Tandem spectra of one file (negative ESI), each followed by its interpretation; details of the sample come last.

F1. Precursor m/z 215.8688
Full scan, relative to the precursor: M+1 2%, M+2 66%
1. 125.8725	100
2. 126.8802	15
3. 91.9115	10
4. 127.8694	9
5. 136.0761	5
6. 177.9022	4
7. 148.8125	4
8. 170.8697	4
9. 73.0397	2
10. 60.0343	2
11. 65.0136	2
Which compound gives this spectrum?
Reads as inorganic or metal-containing ion. Confidence 0.80. Elutes at 154 s. Collision energy 35.

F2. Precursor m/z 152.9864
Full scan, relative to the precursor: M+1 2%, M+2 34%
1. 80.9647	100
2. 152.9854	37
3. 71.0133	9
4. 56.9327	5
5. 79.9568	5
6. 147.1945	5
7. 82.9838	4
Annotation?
Tentatively 3-Sulfopropanoic acid, O=C(O)CCS(=O)(=O)O (C3H6O5S, [M-H]-). Confidence 0.57. Elutes at 155 s. Collision energy 35.
Assigned peaks: 152.9854 precursor; 80.9647 HO3S- loss of C3H4O2; 71.0133 C3H3O2- loss of H2O3S
Possible structures for C3H6O5S [M-H]- (probability): 3-Sulfopropanoic acid, O=C(O)CCS(=O)(=O)O (0.57); 3-hydroxy-2-oxopropane-1-sulfonic acid, O=C(CO)CS(=O)(=O)O (0.05); none of these (0.38)

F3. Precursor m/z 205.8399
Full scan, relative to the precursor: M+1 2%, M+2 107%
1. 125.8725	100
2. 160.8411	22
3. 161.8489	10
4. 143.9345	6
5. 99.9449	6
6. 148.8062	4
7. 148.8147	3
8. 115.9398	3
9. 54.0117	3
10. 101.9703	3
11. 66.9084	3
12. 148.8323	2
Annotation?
Reads as inorganic or metal-containing ion. Confidence 0.80. Elutes at 155 s. Collision energy 35.

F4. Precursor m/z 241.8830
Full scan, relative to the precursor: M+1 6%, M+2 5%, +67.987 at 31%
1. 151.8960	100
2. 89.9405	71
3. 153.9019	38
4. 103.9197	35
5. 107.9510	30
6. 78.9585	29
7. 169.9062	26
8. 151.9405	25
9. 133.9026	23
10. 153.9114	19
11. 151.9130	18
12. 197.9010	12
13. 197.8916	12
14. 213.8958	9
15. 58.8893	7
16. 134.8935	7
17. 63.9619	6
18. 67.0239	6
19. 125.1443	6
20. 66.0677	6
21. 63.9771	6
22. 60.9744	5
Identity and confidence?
Reads as inorganic or metal-containing ion. Confidence 0.80. Elutes at 166 s. Collision energy 35.

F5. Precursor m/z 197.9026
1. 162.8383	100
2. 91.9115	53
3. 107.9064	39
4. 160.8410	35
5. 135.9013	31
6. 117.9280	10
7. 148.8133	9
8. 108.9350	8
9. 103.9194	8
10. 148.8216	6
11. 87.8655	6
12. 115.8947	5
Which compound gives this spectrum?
Reads as inorganic or metal-containing ion. Confidence 0.80. The spectrum may be mixed. Elutes at 195 s. Collision energy 35.

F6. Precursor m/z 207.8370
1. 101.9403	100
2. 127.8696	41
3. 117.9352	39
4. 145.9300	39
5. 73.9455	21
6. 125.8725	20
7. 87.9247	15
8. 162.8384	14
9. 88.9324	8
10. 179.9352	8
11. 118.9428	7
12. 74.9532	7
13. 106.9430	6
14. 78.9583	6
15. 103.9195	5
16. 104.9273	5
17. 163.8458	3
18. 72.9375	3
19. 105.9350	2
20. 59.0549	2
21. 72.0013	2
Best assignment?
Reads as inorganic or metal-containing ion. Confidence 0.80. The spectrum may be mixed. Elutes at 216 s. Collision energy 35.

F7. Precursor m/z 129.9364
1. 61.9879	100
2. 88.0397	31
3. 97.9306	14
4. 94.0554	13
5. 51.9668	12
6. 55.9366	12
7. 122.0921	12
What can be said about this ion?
Unassigned. The spectrum may be mixed. Elutes at 230 s. Collision energy 35.

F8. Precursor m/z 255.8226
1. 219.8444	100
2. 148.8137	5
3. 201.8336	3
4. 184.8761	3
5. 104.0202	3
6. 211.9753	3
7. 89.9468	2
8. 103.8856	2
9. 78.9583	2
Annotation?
Reads as inorganic or metal-containing ion. Confidence 0.80. Elutes at 235 s. Collision energy 35.

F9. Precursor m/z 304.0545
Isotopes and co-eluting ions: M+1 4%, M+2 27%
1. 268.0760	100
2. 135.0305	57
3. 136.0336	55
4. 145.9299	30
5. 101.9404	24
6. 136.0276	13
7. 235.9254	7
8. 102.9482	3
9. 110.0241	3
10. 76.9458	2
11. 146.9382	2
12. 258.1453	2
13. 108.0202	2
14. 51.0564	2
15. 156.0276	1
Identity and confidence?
Composition C10H12ClN4O5-; not identified further. What was isolated is the M+1 isotope of that ion. Elutes at 242 s. Collision energy 35.

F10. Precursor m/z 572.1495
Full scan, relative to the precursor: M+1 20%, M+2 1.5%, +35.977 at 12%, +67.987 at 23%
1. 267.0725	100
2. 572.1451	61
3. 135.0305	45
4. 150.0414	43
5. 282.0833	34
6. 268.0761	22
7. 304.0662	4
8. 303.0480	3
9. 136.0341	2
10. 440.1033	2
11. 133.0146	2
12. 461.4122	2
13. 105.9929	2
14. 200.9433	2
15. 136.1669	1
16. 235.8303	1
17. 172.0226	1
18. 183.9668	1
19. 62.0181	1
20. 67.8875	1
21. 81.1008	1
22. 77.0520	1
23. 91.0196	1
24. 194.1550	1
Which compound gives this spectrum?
Unassigned. Elutes at 244 s. Collision energy 35.

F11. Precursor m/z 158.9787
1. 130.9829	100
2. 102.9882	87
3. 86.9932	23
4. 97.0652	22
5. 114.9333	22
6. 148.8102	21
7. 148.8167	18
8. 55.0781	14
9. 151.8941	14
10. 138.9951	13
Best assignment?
Reads as magnesium adduct ion (MgC3H3O6-). Confidence 0.86. The spectrum may be mixed. Elutes at 258 s. Collision energy 35.

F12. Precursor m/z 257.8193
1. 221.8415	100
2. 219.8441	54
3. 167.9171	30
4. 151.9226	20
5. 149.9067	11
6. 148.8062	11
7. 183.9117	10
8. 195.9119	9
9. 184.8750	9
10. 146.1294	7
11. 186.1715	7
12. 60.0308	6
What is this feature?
Reads as inorganic or metal-containing ion. Confidence 0.80. Elutes at 260 s. Collision energy 35.

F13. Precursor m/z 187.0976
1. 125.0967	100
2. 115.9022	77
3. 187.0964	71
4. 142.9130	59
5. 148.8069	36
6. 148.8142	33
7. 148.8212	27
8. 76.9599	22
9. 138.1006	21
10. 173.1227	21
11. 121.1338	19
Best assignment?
Ion formula probably C9H15O4-. Much of the strong signal is not assigned to this ion. The spectrum may be mixed. Elutes at 270 s. Collision energy 35.

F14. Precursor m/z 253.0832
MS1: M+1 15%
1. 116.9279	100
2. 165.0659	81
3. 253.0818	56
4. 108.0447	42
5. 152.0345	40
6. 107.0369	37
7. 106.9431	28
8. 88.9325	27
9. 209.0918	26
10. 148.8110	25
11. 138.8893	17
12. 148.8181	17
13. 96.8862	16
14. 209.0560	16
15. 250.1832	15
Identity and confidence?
Ion formula probably C11H13N2O5-. Another ion of the same compound would help confirm this. Elutes at 275 s. Collision energy 35.

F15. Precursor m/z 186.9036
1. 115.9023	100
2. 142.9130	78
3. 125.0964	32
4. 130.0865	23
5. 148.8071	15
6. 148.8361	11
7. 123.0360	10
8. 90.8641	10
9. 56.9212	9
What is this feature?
Reads as inorganic or metal-containing ion. Confidence 0.80. The spectrum may be mixed. Elutes at 289 s. Collision energy 35.

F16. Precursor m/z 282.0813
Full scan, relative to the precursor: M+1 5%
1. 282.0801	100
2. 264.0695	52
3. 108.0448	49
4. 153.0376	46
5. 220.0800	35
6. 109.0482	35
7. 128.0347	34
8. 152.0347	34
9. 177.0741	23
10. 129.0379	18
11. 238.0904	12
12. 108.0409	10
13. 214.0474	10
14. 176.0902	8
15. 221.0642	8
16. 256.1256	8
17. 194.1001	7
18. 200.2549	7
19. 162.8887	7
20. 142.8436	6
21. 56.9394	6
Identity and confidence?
Ion formula probably C12H13N2O6-. What was isolated is the M+1 isotope of that ion. Elutes at 294 s. Collision energy 35.

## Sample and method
Source: Homo sapiens
MS platform: Thermo Fusion Tribrid Orbitrap
Preparation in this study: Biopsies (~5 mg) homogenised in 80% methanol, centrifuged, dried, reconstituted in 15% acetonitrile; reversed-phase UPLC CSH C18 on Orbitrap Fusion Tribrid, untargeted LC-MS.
Run details: material: colon biopsy; clinical group: ulcerative colitis; treatment: after FMT-AID; chromatography: Reversed phase; ACQUITY UPLC CSH C18 (100 x 1 mm, 1.7 um); sample source: Biopsy
Project: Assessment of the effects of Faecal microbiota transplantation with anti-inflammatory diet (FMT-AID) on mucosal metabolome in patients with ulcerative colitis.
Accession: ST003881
